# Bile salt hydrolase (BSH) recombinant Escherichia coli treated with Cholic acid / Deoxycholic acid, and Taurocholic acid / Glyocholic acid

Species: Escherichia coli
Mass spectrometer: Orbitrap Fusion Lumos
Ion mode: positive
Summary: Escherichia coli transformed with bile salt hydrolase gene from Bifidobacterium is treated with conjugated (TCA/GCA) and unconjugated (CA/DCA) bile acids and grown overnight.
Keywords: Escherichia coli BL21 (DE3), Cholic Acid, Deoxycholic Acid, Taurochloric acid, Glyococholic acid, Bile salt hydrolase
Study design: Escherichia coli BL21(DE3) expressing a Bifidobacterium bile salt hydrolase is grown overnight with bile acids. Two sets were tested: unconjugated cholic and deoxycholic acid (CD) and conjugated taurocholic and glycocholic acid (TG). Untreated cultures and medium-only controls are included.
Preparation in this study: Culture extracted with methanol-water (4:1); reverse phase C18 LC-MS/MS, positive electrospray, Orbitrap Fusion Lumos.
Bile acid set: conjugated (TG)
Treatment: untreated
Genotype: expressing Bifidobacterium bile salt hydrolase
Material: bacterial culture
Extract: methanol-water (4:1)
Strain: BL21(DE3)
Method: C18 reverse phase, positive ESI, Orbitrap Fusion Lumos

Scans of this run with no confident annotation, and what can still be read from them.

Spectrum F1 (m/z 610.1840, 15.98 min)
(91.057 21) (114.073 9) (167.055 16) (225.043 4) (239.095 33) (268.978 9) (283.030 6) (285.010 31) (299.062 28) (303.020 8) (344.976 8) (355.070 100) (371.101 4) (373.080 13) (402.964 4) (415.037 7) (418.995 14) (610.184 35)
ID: Likely siloxane background ion. (p = 0.95)

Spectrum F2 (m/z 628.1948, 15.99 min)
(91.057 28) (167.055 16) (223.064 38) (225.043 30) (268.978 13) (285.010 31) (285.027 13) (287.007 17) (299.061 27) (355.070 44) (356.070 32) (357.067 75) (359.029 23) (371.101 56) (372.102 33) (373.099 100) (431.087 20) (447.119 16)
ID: Likely siloxane background ion. This scan alone may not settle the call. (p = 0.93)

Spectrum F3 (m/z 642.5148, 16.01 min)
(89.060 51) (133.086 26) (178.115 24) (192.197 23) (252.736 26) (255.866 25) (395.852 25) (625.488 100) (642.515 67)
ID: Ion formula probably C33H72NO10+. (p = 0.63).
Assigned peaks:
  642.515 = C33H72NO10+ (precursor)
  625.488 = C33H69O10+ loss of NH3
  133.086 = C6H13O3+
  89.060 = C4H9O2+
Chance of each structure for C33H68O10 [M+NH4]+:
  CCCCCCCCCCCCCCCOCCOCCOCCOCCOCCOCCOCCOCCOCCO, p=18%
  something else, p=82%

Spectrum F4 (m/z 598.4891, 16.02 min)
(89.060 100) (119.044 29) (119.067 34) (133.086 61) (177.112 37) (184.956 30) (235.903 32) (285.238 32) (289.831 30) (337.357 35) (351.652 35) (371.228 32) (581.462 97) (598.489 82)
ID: Ion formula probably C31H68NO9+. (p = 0.64).
Assigned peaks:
  598.489 = C31H68NO9+ (precursor)
  581.462 = C31H65O9+ loss of NH3
  371.228 = C16H35O9+
Chance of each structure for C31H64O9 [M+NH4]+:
  CCCCCCCCCCCCCCCOCCOCCOCCOCCOCCOCCOCCOCCO, p=16%
  something else, p=84%

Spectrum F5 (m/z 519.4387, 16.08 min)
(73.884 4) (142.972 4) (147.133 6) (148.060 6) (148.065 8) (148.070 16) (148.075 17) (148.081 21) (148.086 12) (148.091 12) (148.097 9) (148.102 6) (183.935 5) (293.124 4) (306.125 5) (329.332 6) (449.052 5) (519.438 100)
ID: Unassigned.

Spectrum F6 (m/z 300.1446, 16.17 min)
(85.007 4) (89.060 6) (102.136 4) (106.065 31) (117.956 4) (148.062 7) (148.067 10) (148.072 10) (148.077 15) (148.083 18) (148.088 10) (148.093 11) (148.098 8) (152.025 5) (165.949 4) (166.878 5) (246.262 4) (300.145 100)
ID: Low-mass fragments fit 106.065 C7H8N+, 89.060 C4H9O2+. Commonly read as 89.060 (polyethylene glycol unit), though other structures fit.

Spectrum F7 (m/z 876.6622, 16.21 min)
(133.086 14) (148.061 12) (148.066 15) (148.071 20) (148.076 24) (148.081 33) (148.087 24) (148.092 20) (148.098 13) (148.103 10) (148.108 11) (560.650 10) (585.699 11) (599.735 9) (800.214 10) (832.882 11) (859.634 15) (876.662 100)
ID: Ion formula probably C44H94NO15+. This spectrum alone may not be enough to confirm it.

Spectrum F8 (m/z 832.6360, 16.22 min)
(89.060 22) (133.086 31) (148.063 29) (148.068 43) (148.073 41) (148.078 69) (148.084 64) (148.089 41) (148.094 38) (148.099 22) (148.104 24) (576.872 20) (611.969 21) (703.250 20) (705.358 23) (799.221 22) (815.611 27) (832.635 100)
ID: Low-mass fragments fit 133.086 C6H13O3+, 89.060 C4H9O2+. Commonly read as 133.086 (polyethylene glycol unit), 89.060 (polyethylene glycol unit), though other structures fit.
